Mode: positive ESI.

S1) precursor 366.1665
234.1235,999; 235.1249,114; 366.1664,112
Mass differences fit C5H8O4 to 234.1235. Formula candidates: C17H24N3O6+ 0.33. Observed at 2.7 min.

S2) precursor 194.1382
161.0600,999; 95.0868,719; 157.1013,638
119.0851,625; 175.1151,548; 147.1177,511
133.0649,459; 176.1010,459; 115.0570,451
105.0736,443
Not annotated. Observed at 2.7 min.

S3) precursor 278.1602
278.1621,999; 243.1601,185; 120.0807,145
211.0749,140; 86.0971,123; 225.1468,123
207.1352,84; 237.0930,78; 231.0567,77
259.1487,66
By mass alone: 86.0971 C5H12N+. Observed at 2.7 min.

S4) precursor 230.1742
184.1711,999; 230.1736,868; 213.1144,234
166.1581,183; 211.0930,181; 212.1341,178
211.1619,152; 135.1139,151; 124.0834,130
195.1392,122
Ion formula C12H24NO3+; adduct and structure open. Observed at 2.7 min.

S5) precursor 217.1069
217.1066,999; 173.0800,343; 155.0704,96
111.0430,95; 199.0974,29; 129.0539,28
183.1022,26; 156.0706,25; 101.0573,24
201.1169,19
Ion formula C10H17O5+; adduct and structure open. A better scan would help confirm this. Observed at 2.8 min.
Annotated peaks: 217.1066 = precursor; 199.0974 = C10H15O4+ (H2O lost); 173.0800 = C8H13O4+ (C2H4O lost); 155.0704 = C8H11O3+ (C2H6O2 lost); 129.0539 = C6H9O3+ (C4H8O2 lost); 111.0430 = C6H7O2+

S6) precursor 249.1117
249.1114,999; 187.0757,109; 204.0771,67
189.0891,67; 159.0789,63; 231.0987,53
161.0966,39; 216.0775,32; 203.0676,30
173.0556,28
Ion formula C14H17O4+; adduct and structure open. A better scan would help confirm this. Observed at 2.8 min.

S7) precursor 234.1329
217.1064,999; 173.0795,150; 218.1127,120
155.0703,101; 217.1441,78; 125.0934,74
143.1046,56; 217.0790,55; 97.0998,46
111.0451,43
Tentatively Lactone G (AA-DEG), O=C1CCCCC(=O)OCCOCCO1 (C10H16O5, [M+NH4]+). A better scan would help confirm this. Observed at 2.8 min.
Annotated peaks: 217.1064 = C10H17O5+ (NH3 lost); 173.0795 = C8H13O4+ (C2H7NO lost); 155.0703 = C8H11O3+ (C2H9NO2 lost); 111.0451 = C6H7O2+
Chance of each structure for C10H16O5 [M+NH4]+: Lactone G (AA-DEG), O=C1CCCCC(=O)OCCOCCO1 (51%); 6-O-ethenyl 1-O-(2-hydroxyethyl) hexanedioate, C=COC(=O)CCCCC(=O)OCCO (4%); 6-(2-ethenoxyethoxy)-6-oxohexanoic acid, C=COCCOC(=O)CCCCC(=O)O (3%); not listed (42%)

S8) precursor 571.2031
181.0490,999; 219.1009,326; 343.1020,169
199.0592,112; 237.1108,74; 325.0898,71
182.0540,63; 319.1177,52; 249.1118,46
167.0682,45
C26H35O14+; most likely C26H34O14 as [M+H]+. No structure assigned. Observed at 2.8 min.
Annotated peaks: 343.1020 = C15H19O9+; 325.0898 = C15H17O8+; 319.1177 = C17H19O6+; 249.1118 = C14H17O4+; 237.1108 = C13H17O4+; 219.1009 = C13H15O3+; 199.0592 = C9H11O5+; 181.0490 = C9H9O4+

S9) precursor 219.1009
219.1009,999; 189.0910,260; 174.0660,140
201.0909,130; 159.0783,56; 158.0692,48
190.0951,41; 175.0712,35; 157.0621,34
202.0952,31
C13H15O3+; most likely C13H14O3 as [M+H]+. No structure assigned. A better scan would help confirm this. Observed at 2.9 min.
Annotated peaks: 219.1009 = precursor; 201.0909 = C13H13O2+ (H2O lost); 189.0910 = C12H13O2+ (CH2O lost); 174.0660 = C11H10O2+•

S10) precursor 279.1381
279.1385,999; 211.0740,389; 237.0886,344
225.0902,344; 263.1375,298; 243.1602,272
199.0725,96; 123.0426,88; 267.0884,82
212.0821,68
Ion formula probably C19H19O2+. Observed at 2.9 min.

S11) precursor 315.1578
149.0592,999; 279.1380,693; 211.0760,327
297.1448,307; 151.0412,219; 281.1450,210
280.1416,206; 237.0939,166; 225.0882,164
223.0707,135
C19H23O4+; most likely C19H22O4 as [M+H]+. No structure assigned. Observed at 2.9 min.
Annotated peaks: 279.1380 = C19H19O2+ (2 H2O lost); 211.0760 = C14H11O2+; 149.0592 = C9H9O2+

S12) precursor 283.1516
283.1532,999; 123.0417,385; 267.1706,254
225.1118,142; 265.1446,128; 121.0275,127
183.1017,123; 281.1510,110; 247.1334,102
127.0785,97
Ion formula C15H23O5+; adduct and structure open. A better scan would help confirm this. Observed at 2.9 min.

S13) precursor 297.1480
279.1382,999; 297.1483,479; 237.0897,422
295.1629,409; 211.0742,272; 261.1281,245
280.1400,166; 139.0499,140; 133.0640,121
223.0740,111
C19H21O3+; most likely C19H20O3 as [M+H]+. No structure assigned. Observed at 3.0 min.
Annotated peaks: 297.1483 = precursor; 279.1382 = C19H19O2+ (H2O lost); 261.1281 = C19H17O+ (2 H2O lost); 237.0897 = C16H13O2+ (C3H8O lost); 223.0740 = C15H11O2+ (C4H10O lost); 211.0742 = C14H11O2+ (C5H10O lost); 133.0640 = C9H9O+

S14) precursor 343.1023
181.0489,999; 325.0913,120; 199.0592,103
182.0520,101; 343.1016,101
[M+H-H2O]+ of C15H20O10; a weak lead is COc1cc(C(=O)OCC2OC(O)C(O)C(O)C2O)cc(OC)c1O or something close to it. Class: Tannins. Observed at 3.0 min.
Annotated peaks: 343.1016 = precursor; 325.0913 = C15H17O8+ (H2O lost); 199.0592 = C9H11O5+; 181.0489 = C9H9O4+
Chance of each structure for C15H20O10 [M+H-H2O]+: COc1cc(C(=O)OCC2OC(O)C(O)C(O)C2O)cc(OC)c1O (57%); Benzoic acid + 1O, 2MeO, O-Hex, COc1cc(C(=O)OC2OC(CO)C(O)C(O)C2O)cc(OC)c1O (5%); not listed (38%)

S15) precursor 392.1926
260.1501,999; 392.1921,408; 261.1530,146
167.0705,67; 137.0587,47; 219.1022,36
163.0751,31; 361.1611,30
Reads as magnesium adduct ion (MgC16H33N2O5Cl+). Observed at 3.0 min.

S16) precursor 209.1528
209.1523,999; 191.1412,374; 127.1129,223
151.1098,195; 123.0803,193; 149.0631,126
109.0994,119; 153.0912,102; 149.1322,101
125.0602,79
Ion formula C13H21O2+; adduct and structure open. A better scan would help confirm this. Observed at 3.0 min.

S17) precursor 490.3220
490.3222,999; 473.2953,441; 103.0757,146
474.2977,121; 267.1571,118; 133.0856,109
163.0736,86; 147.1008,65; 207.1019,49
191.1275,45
Tentatively COCCOCCOCCOCCOCCOCCOCCOCCOCCOCCO (C21H44O11, [M+NH4]+). Observed at 3.1 min.
Annotated peaks: 490.3222 = precursor; 473.2953 = C21H45O11+ (NH3 lost); 267.1571 = C15H23O4+; 207.1019 = C12H15O3+; 191.1275 = C9H19O4+; 147.1008 = C7H15O3+; 133.0856 = C6H13O3+; 103.0757 = C5H11O2+
Chance of each structure for C21H44O11 [M+NH4]+: COCCOCCOCCOCCOCCOCCOCCOCCOCCOCCO (61%); not listed (39%)

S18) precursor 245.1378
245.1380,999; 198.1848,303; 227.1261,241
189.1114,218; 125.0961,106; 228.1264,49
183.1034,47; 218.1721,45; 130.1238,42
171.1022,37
Ion formula probably C12H21O5+. A better scan would help confirm this. Observed at 3.1 min.
Annotated peaks: 245.1380 = precursor; 227.1261 = C12H19O4+ (H2O lost); 189.1114 = C9H17O4+ (C3H4O lost); 171.1022 = C9H15O3+ (C3H6O2 lost); 125.0961 = C8H13O+

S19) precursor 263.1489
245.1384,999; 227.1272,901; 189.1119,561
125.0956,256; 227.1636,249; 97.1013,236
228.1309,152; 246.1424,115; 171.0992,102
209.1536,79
Tentatively the lipid MG 9:1;O2 (C12H22O6, [M+H]+). Observed at 3.1 min.
Annotated peaks: 245.1384 = C12H21O5+ (H2O lost); 227.1272 = C12H19O4+ (2 H2O lost); 189.1119 = C9H17O4+ (C3H6O2 lost); 125.0956 = C8H13O+; 97.1013 = C7H13+

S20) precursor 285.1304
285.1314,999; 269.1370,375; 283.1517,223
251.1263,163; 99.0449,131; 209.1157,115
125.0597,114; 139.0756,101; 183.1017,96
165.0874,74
Ion formula probably C12H22NaO6+. Observed at 3.1 min.

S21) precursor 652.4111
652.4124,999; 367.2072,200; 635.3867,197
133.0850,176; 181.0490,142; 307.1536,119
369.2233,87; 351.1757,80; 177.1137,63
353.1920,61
Ion formula C28H62NO15+; adduct and structure open. A better scan would help confirm this. Observed at 3.1 min.

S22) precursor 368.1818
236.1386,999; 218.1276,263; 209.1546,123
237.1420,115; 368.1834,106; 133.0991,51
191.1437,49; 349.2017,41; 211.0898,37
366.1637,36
C17H26N3O6+; most likely C17H25N3O6 as [M+H]+. No structure assigned. Class: Pyrimidine nucleosides. Observed at 3.2 min.
Annotated peaks: 368.1834 = precursor; 236.1386 = C12H18N3O2+; 218.1276 = C12H16N3O+; 209.1546 = C13H21O2+; 191.1437 = C13H19O+
Chance of each structure for C17H25N3O6 [M+H]+: CCCCCC(O)c1cnc2ccn(C3OC(CO)C(O)C3O)c(=O)n12 (in silico) (15%); not listed (85%)

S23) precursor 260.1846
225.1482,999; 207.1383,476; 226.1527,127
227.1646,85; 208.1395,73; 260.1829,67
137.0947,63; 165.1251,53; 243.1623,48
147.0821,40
Ion formula probably C13H26NO4+. A better scan would help confirm this. Observed at 3.2 min.
Annotated peaks: 260.1829 = precursor; 225.1482 = C13H21O3+ (H2O + NH3 lost); 207.1383 = C13H19O2+ (2 H2O + NH3 lost)

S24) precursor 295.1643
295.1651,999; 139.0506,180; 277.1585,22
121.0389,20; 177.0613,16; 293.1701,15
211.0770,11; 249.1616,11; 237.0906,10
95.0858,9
C15H23N2O4+; most likely C15H22N2O4 as [M+H]+. No structure assigned. A better scan would help confirm this. Observed at 3.2 min.
Annotated peaks: 295.1651 = precursor; 139.0506 = C6H7N2O2+; 121.0389 = C6H5N2O+; 95.0858 = C7H11+

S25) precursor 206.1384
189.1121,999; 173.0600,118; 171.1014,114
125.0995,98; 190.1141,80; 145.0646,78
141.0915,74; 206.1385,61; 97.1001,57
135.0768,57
Likely Azelaic acid, O=C(O)CCCCCCCC(=O)O (C9H16O4, [M+NH4]+). Class: Fatty Acyls. Observed at 3.2 min.
Annotated peaks: 206.1385 = precursor; 189.1121 = C9H17O4+ (NH3 lost); 171.1014 = C9H15O3+ (H2O + NH3 lost); 141.0915 = C8H13O2+ (CH7NO2 lost); 97.1001 = C7H13+
Chance of each structure for C9H16O4 [M+NH4]+: Azelaic acid, O=C(O)CCCCCCCC(=O)O (82%); not listed (18%)

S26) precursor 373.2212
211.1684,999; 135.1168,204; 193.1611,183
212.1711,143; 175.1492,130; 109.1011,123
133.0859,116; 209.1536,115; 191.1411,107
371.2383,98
C19H33O7+; most likely C19H32O7 as [M+H]+. No structure assigned. Class: Fatty Acyls. Observed at 3.3 min.
Annotated peaks: 211.1684 = C13H23O2+; 209.1536 = C13H21O2+; 175.1492 = C13H19+; 135.1168 = C10H15+; 133.0859 = C6H13O3+; 109.1011 = C8H13+

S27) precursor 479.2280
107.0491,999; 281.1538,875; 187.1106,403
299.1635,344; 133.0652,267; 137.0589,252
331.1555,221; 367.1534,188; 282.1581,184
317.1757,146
[M+H]+ of C25H34O9; a weak lead is OCC1OC(OC(CCc2ccc(O)cc2)CC(O)CCc2ccc(O)cc2)C(O)C(O)C1O or something close to it. Observed at 3.3 min.
Annotated peaks: 367.1534 = C22H23O5+; 331.1555 = C19H23O5+; 317.1757 = C19H25O4+; 299.1635 = C19H23O3+; 281.1538 = C19H21O2+; 187.1106 = C13H15O+; 137.0589 = C8H9O2+; 133.0652 = C9H9O+; 107.0491 = C7H7O+
Chance of each structure for C25H34O9 [M+H]+: OCC1OC(OC(CCc2ccc(O)cc2)CC(O)CCc2ccc(O)cc2)C(O)C(O)C1O (32%); OCC1OC(OC(CCc2ccc(O)cc2)C(O)CCCc2ccc(O)cc2)C(O)C(O)C1O (4%); not listed (64%)

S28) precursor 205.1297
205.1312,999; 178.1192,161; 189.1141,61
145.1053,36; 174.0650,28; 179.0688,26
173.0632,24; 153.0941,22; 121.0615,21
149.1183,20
Ion formula probably C10H18N2NaO+. A better scan would help confirm this. Observed at 3.3 min.

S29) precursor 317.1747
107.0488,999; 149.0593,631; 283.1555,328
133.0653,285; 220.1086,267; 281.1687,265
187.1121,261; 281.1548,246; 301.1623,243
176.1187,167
C19H25O4+; most likely C19H24O4 as [M+H]+. No structure assigned. Observed at 3.3 min.
Annotated peaks: 281.1548 = C19H21O2+ (2 H2O lost); 220.1086 = C13H16O3+•; 187.1121 = C13H15O+; 176.1187 = C12H16O+•; 149.0593 = C9H9O2+; 133.0653 = C9H9O+; 107.0488 = C7H7O+

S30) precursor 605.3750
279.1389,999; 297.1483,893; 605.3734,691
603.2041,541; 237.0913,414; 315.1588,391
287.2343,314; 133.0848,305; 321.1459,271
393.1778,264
C27H57O14+; most likely C27H56O14 as [M+H]+. No structure assigned. A better scan would help confirm this. Observed at 3.3 min.
Annotated peaks: 605.3734 = precursor; 321.1459 = C21H21O3+; 315.1588 = C19H23O4+; 297.1483 = C19H21O3+; 279.1389 = C19H19O2+; 237.0913 = C16H13O2+; 133.0848 = C6H13O3+
Chance of each structure for C27H56O14 [M+H]+: COCCOCCOCCOCCOCCOCCOCCOCCOCCOCCOCCOCCOCCO (43%); not listed (57%)

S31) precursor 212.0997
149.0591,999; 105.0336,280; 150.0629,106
Likely 2-(2-Hydroxyethoxy)ethyl benzoate, O=C(OCCOCCO)c1ccccc1 (C11H14O4, [M+H]+). Class: Benzene and substituted derivatives. The selected precursor is its M+1 isotope peak. Observed at 3.4 min.

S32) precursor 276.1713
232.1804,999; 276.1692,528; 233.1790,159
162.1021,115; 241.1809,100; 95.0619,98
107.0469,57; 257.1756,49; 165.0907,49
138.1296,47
Ion formula C15H22N3O2+; adduct and structure open. A better scan would help confirm this. Observed at 3.4 min.
Annotated peaks: 276.1692 = precursor; 232.1804 = C14H22N3+ (CO2 lost); 165.0907 = C10H13O2+; 162.1021 = C9H12N3+
Chance of each structure for C15H21N3O2 [M+H]+: CCCCCc1cccn1C(Cc1cnc[nH]1)C(=O)O (in silico) (10%); not listed (90%)

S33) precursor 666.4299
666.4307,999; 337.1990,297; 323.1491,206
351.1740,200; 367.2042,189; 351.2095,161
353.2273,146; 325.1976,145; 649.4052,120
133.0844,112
Ion formula probably C29H64NO15+. A better scan would help confirm this. Observed at 3.4 min.

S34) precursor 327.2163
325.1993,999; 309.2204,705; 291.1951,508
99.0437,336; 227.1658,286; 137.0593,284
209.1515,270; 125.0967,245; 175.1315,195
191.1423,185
Ion formula probably C18H31O5+. Observed at 3.4 min.

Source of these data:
Study organism: Homo sapiens
Acquired on: maXis
Preparation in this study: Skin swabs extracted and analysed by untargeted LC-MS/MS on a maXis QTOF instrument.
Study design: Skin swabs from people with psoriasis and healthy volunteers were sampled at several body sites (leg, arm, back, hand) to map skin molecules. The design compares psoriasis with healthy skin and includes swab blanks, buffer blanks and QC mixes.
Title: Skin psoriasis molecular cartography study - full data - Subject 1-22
